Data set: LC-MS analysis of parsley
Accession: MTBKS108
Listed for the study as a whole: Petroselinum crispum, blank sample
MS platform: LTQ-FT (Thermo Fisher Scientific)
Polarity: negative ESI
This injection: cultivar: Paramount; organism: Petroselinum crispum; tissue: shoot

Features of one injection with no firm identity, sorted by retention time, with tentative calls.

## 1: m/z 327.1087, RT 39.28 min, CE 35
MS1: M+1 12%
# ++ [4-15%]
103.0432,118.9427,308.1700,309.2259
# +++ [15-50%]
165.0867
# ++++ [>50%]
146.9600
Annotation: Best ion formula, uncertain: C15H19O8-. A better scan would help confirm this. Some main peaks are unassigned, so the spectrum may be mixed.

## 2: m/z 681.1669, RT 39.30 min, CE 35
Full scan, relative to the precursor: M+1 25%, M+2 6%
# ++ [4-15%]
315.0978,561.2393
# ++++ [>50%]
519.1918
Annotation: Best ion formula, uncertain: C30H33O18-. A better scan would help confirm this.

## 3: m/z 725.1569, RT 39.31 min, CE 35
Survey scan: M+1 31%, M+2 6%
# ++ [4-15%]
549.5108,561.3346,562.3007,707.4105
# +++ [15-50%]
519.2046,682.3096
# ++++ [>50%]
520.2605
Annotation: Best ion formula, uncertain: C31H33O20-. Some main peaks are unassigned, so the spectrum may be mixed.

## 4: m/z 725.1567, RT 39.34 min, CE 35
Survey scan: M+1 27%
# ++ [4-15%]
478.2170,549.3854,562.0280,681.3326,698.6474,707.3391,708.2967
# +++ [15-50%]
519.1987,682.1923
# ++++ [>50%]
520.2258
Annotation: Best ion formula, uncertain: C31H33O20-. A better scan would help confirm this. Some main peaks are unassigned, so the spectrum may be mixed.

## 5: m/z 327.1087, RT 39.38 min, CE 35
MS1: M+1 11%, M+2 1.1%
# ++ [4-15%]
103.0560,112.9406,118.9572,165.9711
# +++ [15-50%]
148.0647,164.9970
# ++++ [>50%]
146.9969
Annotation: Best ion formula, uncertain: C15H19O8-. A better scan would help confirm this. Some main peaks are unassigned, so the spectrum may be mixed.

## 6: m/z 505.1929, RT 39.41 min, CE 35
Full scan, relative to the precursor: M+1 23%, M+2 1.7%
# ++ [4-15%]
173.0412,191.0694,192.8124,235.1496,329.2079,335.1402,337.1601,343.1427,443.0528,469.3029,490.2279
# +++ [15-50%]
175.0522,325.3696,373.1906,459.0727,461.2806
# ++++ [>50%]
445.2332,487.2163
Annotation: Best ion formula, uncertain: C22H33O13-. A better scan would help confirm this. Some main peaks are unassigned, so the spectrum may be mixed.

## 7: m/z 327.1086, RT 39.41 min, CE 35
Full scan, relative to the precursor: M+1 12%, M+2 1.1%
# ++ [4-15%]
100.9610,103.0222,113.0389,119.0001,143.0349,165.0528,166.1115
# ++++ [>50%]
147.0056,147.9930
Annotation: Best ion formula, uncertain: C15H19O8-. A better scan would help confirm this. Some main peaks are unassigned, so the spectrum may be mixed.

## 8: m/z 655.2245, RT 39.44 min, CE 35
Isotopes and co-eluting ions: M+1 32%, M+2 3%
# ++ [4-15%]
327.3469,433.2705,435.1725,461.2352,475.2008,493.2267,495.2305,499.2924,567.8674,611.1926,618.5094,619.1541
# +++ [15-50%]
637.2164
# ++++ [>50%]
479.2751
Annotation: Best ion formula, uncertain: C30H39O16-. Some main peaks are unassigned, so the spectrum may be mixed.

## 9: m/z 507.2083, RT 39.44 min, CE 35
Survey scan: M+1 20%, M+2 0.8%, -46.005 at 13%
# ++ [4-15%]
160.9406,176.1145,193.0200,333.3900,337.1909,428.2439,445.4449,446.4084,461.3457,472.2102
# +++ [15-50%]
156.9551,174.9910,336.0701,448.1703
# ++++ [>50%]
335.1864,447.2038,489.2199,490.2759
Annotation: Best ion formula, uncertain: C22H35O13-. A better scan would help confirm this. Some main peaks are unassigned, so the spectrum may be mixed.

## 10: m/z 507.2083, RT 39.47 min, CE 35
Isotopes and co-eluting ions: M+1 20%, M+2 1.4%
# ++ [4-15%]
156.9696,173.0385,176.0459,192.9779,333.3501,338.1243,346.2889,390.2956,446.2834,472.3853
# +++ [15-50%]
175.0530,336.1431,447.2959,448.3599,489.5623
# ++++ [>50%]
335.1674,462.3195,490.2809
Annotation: Best ion formula, uncertain: C22H35O13-. A better scan would help confirm this. Some main peaks are unassigned, so the spectrum may be mixed.

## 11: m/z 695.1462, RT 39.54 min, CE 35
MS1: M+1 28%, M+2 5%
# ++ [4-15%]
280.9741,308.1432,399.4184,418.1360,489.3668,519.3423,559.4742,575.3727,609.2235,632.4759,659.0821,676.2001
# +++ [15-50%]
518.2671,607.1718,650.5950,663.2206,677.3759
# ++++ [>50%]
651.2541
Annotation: Best ion formula, uncertain: C30H31O19-. A better scan would help confirm this. Some main peaks are unassigned, so the spectrum may be mixed.

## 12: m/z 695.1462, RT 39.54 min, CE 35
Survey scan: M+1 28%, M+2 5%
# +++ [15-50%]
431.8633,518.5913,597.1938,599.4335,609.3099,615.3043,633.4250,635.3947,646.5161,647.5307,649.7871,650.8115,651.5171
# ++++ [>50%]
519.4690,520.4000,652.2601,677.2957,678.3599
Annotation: Best ion formula, uncertain: C30H31O19-. A better scan would help confirm this. Some main peaks are unassigned, so the spectrum may be mixed.

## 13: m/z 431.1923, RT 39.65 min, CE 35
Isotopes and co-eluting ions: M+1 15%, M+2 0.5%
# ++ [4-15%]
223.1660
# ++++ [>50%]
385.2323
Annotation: Best ion formula, uncertain: C20H31O10-. A better scan would help confirm this. Some main peaks are unassigned, so the spectrum may be mixed.

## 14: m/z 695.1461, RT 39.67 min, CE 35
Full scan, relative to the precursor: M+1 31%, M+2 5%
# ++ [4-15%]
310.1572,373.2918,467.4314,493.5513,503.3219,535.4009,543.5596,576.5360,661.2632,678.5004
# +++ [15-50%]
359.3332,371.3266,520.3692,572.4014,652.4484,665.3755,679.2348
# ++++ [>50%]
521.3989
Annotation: Best ion formula, uncertain: C30H31O19-. Some main peaks are unassigned, so the spectrum may be mixed.

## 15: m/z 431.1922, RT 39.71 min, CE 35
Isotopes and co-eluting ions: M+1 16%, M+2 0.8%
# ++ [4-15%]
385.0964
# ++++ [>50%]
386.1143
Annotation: Best ion formula, uncertain: C20H31O10-. A better scan would help confirm this. Some main peaks are unassigned, so the spectrum may be mixed.

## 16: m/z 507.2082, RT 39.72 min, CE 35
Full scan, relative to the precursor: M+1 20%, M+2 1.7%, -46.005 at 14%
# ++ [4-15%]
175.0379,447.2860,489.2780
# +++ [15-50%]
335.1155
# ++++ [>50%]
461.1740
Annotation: Best ion formula, uncertain: C22H35O13-. This ion alone may not settle the call. Some main peaks are unassigned, so the spectrum may be mixed.

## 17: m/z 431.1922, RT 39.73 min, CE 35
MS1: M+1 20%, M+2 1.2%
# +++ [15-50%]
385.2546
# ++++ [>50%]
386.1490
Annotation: Best ion formula, uncertain: C20H31O10-. A better scan would help confirm this. Some main peaks are unassigned, so the spectrum may be mixed.

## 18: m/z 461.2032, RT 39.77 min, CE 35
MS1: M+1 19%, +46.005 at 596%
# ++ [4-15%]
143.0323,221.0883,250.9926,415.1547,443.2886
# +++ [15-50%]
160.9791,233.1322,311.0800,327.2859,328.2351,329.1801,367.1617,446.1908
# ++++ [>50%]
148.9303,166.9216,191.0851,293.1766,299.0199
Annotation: Best ion formula, uncertain: C21H33O11-. A better scan would help confirm this. Some main peaks are unassigned, so the spectrum may be mixed.

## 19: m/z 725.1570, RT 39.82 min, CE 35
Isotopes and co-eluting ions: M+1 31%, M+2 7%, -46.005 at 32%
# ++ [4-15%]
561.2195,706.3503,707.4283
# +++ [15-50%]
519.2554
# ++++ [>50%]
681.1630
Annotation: Best ion formula, uncertain: C31H33O20-. A better scan would help confirm this.

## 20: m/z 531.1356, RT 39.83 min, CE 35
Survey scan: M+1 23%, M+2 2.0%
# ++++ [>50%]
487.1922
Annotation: Best ion formula, uncertain: C22H27O15-. A better scan would help confirm this. Some main peaks are unassigned, so the spectrum may be mixed.

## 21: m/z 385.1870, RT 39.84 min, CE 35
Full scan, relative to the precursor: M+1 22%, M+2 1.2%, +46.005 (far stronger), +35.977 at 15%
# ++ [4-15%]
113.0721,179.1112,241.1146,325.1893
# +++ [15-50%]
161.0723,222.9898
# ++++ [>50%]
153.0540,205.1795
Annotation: Best ion formula, uncertain: C19H29O8-. This ion alone may not settle the call. Some main peaks are unassigned, so the spectrum may be mixed.

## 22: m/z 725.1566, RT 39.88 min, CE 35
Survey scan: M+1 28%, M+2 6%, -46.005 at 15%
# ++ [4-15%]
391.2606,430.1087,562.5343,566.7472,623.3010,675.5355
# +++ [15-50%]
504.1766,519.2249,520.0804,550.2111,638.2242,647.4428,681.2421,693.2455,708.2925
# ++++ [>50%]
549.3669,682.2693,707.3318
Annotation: Best ion formula, uncertain: C31H33O20-. A better scan would help confirm this. Some main peaks are unassigned, so the spectrum may be mixed.

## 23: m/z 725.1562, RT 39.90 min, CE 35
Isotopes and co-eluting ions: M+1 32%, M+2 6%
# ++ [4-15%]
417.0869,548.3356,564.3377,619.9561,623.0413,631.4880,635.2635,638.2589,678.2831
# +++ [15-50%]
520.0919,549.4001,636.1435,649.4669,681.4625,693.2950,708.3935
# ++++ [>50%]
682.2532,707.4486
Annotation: Best ion formula, uncertain: C31H33O20-. Some main peaks are unassigned, so the spectrum may be mixed.

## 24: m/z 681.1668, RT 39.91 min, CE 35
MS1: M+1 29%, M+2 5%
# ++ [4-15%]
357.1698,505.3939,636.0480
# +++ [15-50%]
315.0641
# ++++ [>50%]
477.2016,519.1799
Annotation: Best ion formula, uncertain: C30H33O18-. A better scan would help confirm this. Some main peaks are unassigned, so the spectrum may be mixed.

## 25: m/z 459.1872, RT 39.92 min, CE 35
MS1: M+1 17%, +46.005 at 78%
# ++ [4-15%]
165.0730
# ++++ [>50%]
327.1650 [C13H27O9-]
Annotation: Best ion formula, uncertain: C21H31O11-. Confidence 0.64.
Structure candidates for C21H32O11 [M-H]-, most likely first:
Patriridoside H, C=C1COC2(COC3OC(COC4OCC(O)(CO)C4O)C(O)C(O)C3O)C(C)=CCC12: 0.18
something else: 0.82
